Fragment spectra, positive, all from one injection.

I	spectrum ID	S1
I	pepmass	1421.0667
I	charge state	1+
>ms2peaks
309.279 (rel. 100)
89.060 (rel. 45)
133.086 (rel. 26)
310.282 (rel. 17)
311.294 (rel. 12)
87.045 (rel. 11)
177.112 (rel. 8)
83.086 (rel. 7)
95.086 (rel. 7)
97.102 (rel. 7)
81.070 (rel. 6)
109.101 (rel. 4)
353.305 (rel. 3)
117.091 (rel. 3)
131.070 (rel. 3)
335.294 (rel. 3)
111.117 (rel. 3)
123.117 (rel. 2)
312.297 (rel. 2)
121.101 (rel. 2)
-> Small ions: 97.102 C7H13+, 95.086 C7H11+, 89.060 C4H9O2+, 87.045 C4H7O2+, 83.086 C6H11+, 81.070 C6H9+. It comes off at 6.9 min.

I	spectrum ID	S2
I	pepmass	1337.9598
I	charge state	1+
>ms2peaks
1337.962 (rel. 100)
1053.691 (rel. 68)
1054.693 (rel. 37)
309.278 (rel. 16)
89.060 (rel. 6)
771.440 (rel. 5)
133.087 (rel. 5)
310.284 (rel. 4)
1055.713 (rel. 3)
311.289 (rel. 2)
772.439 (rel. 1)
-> Small ions: 89.060 C4H9O2+. It comes off at 7.0 min.

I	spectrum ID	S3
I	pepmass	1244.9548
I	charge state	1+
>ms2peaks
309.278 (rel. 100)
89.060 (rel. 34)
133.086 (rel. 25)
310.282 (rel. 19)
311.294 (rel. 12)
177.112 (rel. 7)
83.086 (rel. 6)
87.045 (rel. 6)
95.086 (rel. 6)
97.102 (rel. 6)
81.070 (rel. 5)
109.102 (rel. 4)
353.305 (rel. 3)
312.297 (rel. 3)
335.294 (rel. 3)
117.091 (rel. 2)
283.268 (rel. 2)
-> Small ions: 97.102 C7H13+, 95.086 C7H11+, 89.060 C4H9O2+, 87.045 C4H7O2+, 83.086 C6H11+. It comes off at 7.2 min.

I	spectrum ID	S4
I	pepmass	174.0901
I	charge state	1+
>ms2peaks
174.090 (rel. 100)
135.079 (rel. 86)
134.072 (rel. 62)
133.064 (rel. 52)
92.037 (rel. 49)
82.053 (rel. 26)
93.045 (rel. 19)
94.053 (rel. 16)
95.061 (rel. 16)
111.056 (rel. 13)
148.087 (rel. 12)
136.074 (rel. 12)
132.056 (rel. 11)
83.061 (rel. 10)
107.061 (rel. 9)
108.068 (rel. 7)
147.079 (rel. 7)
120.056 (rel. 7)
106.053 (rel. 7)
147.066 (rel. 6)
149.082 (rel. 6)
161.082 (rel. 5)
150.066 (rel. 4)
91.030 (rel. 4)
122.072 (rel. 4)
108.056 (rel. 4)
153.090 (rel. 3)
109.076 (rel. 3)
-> Small ions: 161.082 C8H9N4+, 147.066 C7H7N4+, 134.072 C7H8N3+, 132.056 C7H6N3+, 120.056 C6H6N3+, 107.061 C6H7N2+. It comes off at 7.4 min.

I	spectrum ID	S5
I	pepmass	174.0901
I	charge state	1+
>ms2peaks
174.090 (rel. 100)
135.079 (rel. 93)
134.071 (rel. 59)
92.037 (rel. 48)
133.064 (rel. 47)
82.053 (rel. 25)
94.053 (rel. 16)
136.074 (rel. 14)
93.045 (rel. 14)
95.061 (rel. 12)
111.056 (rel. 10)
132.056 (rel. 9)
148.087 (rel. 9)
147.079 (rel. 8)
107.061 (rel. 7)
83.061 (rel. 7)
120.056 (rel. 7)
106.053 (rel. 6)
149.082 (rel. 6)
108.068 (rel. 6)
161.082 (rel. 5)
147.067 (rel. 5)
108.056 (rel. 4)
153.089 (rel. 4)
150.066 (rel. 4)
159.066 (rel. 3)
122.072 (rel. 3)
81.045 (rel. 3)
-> Small ions: 161.082 C8H9N4+, 147.067 C7H7N4+, 134.071 C7H8N3+, 132.056 C7H6N3+, 120.056 C6H6N3+, 107.061 C6H7N2+. It comes off at 7.5 min.

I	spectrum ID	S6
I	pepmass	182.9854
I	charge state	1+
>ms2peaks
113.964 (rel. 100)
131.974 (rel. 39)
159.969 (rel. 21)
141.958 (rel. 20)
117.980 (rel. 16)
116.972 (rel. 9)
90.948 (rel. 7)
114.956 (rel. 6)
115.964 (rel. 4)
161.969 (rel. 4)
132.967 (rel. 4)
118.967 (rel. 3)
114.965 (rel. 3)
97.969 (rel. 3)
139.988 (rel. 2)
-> Reads as inorganic or metal-containing ion. It comes off at 7.8 min.

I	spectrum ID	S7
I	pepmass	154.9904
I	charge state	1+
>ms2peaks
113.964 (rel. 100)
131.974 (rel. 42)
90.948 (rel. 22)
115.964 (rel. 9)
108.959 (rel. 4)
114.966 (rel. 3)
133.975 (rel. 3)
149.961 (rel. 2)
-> Reads as inorganic or metal-containing ion. It comes off at 7.8 min.

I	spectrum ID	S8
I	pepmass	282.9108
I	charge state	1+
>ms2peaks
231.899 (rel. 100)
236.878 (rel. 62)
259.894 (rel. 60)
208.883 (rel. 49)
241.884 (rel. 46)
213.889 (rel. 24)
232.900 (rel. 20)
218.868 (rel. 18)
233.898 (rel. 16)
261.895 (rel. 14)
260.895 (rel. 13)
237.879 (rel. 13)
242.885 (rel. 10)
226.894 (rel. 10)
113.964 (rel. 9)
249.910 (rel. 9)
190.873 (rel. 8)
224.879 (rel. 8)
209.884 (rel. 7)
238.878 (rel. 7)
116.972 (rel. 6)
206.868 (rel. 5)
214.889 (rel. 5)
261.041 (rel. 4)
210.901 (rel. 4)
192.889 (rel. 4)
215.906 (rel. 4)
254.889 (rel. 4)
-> Reads as inorganic or metal-containing ion. It comes off at 7.8 min.

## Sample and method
Study organism: Homo sapiens
Mass spectrometer: Q Exactive
Preparation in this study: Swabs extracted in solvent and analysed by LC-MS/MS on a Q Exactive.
Sample: area: passenger; material: car surface swab
Data set: MS Group 3 through 3
